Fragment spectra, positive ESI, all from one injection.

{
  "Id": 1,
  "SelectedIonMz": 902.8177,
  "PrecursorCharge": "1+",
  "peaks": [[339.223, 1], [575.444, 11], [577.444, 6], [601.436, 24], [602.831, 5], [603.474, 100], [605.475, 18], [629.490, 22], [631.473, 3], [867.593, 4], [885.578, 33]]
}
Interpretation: Best ion formula, uncertain: C57H108NO6+. Some main peaks are unassigned, so the spectrum may be mixed. Observed at 24.2 min.

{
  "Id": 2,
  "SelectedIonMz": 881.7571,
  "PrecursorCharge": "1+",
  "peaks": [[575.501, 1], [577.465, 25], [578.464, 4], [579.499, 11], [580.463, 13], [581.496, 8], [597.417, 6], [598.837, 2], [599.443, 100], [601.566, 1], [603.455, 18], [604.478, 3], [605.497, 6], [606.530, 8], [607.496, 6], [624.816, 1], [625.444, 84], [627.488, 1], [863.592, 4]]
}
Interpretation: Best ion formula, uncertain: C57H101O6+. Another ion of the same compound would help confirm this. Some main peaks are unassigned, so the spectrum may be mixed. Observed at 24.3 min.

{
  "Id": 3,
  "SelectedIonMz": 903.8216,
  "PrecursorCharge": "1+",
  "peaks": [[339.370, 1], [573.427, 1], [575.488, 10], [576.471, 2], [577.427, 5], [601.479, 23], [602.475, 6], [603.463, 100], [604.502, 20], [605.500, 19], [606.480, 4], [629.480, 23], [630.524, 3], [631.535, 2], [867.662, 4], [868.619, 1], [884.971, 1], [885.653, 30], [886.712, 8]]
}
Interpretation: Best ion formula, uncertain: C57H108NO6+. What was isolated is the M+1 isotope of that ion. Observed at 24.4 min.

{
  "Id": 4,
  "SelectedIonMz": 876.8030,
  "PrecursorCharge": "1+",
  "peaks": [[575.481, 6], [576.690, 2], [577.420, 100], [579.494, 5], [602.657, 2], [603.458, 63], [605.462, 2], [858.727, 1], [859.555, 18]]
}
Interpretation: Best ion formula, uncertain: C55H106NO6+. A better scan would help confirm this. Some main peaks are unassigned, so the spectrum may be mixed. Observed at 24.6 min.

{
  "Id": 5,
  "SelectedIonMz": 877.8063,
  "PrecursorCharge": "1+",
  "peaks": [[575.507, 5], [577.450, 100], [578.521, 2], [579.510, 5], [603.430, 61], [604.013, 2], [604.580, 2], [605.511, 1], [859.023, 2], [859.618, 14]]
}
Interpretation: Best ion formula, uncertain: C55H106NO6+. What was isolated is the M+1 isotope of that ion. Observed at 24.6 min.

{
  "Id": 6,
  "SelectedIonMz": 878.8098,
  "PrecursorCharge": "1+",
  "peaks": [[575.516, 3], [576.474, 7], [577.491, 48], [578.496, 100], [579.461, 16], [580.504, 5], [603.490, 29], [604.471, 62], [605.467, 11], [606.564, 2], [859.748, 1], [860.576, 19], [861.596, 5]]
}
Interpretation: Best ion formula, uncertain: C55H106NO6+. What was isolated is the M+2 isotope of that ion. Observed at 24.6 min.

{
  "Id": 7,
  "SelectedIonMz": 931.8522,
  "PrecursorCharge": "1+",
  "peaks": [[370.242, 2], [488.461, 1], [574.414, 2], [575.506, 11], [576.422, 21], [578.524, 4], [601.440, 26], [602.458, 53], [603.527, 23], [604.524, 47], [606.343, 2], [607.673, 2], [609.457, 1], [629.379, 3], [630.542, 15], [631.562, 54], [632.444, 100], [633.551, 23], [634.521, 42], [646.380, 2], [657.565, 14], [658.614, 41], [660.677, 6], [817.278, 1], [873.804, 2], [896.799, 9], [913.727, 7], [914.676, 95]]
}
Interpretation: Best ion formula, uncertain: C59H112NO6+. What was isolated is the M+1 isotope of that ion. Observed at 24.8 min.

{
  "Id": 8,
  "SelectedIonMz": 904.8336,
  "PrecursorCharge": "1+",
  "peaks": [[313.211, 1], [549.570, 2], [575.443, 24], [576.529, 2], [577.521, 58, "C37H69O4+"], [603.474, 43], [604.444, 4], [605.520, 100, "C38H69O5+"], [606.553, 2], [607.494, 22, "C37H67O6+"], [631.512, 79], [632.064, 1], [633.487, 4], [886.745, 4], [887.594, 25]]
}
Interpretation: C57H110NO6+; most likely C57H106O6 as [M+NH4]+. No structure assigned. Confidence 0.79. Observed at 24.9 min.

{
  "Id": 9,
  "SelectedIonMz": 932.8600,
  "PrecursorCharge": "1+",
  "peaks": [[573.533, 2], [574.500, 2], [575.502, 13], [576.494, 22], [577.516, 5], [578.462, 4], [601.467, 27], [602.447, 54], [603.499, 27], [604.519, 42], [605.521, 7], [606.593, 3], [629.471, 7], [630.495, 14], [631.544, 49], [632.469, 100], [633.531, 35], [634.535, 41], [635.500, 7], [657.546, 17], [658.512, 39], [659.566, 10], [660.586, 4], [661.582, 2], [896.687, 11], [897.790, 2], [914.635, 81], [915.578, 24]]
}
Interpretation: Best ion formula, uncertain: C59H114NO6+. Some main peaks are unassigned, so the spectrum may be mixed. Observed at 25.1 min.

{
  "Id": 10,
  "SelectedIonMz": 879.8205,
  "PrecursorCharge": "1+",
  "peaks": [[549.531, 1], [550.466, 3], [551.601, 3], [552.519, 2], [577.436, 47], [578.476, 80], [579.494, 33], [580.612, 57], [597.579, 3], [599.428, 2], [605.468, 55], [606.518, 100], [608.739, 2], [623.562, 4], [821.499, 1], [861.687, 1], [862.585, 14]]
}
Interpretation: Best ion formula, uncertain: C55H108NO6+. What was isolated is the M+1 isotope of that ion. Observed at 25.2 min.

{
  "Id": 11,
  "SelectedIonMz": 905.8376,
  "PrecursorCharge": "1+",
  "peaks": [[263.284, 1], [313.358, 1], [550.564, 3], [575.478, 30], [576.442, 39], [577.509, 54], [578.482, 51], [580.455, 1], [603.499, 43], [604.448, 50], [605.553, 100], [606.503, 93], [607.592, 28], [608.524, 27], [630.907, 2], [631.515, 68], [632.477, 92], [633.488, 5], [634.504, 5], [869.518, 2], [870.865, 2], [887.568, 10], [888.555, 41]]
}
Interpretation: Best ion formula, uncertain: C57H110NO6+. What was isolated is the M+1 isotope of that ion. Observed at 25.2 min.

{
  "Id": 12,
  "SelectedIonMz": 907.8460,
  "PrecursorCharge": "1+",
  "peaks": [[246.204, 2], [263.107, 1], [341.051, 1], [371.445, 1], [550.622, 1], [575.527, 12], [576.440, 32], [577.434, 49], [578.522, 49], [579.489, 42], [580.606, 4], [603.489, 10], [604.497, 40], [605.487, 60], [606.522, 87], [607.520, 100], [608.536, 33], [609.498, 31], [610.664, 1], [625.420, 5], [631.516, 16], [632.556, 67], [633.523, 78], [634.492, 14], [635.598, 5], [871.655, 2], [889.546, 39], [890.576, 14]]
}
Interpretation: Best ion formula, uncertain: C57H112NO6+. What was isolated is the M+1 isotope of that ion. Observed at 25.3 min.

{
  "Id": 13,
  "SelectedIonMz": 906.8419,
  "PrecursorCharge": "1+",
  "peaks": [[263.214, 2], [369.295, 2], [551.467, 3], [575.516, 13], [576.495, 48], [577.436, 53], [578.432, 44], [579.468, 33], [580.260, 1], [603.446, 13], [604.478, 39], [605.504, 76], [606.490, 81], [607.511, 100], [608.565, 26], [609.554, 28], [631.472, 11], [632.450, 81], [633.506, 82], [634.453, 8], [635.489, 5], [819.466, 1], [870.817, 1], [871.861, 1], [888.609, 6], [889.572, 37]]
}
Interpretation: Best ion formula, uncertain: C57H112NO6+. A better scan would help confirm this. Some main peaks are unassigned, so the spectrum may be mixed. Observed at 25.5 min.

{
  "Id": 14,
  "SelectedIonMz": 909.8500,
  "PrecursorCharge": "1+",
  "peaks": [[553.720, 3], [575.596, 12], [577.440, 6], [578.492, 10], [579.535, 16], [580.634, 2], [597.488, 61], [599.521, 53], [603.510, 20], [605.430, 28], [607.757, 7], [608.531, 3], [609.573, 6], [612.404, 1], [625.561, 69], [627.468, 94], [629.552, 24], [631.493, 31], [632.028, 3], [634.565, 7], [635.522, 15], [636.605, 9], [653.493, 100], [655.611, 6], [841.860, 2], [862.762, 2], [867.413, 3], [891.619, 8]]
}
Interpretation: Best ion formula, uncertain: C56H113N2O6+. Another ion of the same compound would help confirm this. Some main peaks are unassigned, so the spectrum may be mixed. Observed at 25.6 min.

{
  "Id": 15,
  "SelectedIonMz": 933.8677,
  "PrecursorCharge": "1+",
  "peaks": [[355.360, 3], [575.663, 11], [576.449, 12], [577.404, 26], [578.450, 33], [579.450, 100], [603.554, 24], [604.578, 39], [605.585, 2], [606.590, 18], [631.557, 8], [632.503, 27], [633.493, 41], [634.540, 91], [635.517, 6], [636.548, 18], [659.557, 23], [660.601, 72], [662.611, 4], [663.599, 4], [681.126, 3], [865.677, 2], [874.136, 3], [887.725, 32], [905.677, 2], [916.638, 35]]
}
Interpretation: Best ion formula, uncertain: C59H114NO6+. What was isolated is the M+1 isotope of that ion. Observed at 25.8 min.

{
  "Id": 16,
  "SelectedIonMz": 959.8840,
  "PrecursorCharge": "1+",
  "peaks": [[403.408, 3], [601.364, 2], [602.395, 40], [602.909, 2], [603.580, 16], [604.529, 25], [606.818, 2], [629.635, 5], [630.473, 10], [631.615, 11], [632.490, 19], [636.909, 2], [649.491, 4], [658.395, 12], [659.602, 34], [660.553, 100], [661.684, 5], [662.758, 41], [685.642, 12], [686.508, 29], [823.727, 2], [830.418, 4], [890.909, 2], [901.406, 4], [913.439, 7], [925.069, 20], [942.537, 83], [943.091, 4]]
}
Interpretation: Best ion formula, uncertain: C61H116NO6+. What was isolated is the M+1 isotope of that ion. Observed at 25.9 min.

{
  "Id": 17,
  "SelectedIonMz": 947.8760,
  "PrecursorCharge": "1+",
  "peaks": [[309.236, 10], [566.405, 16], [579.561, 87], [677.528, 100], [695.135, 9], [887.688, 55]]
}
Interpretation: Best ion formula, uncertain: C59H115N2O6+. Another ion of the same compound would help confirm this. Some main peaks are unassigned, so the spectrum may be mixed. Observed at 26.0 min.

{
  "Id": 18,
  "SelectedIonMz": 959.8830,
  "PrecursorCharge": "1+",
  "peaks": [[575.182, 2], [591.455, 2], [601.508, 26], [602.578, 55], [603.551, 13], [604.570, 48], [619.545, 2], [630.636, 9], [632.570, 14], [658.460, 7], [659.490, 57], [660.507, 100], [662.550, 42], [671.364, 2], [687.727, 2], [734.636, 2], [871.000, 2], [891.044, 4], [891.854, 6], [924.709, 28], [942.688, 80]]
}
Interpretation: Best ion formula, uncertain: C61H116NO6+. What was isolated is the M+1 isotope of that ion. Observed at 26.0 min.

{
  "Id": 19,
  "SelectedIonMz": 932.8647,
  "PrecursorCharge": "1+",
  "peaks": [[263.183, 5], [265.273, 1], [283.313, 3], [341.405, 3], [491.273, 1], [575.538, 25, "C38H71O3+"], [577.463, 41], [603.577, 46, "C40H75O3+"], [605.504, 3], [631.578, 22], [633.582, 91, "C41H77O4+"], [635.699, 32], [659.516, 100], [661.588, 3], [863.636, 1], [872.328, 3], [915.772, 33]]
}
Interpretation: Composition C59H114NO6+; not identified further. Confidence 0.97. Observed at 26.1 min.

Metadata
Organism: Mus musculus
Acquired on: LTQ-FT Thermo Scientific
Genotype: wild type
Material: hepatocyte lipid droplets
Treatment: fed normal chow diet
Method: TG positive mode LC-MS, LTQ ion trap
Dataset: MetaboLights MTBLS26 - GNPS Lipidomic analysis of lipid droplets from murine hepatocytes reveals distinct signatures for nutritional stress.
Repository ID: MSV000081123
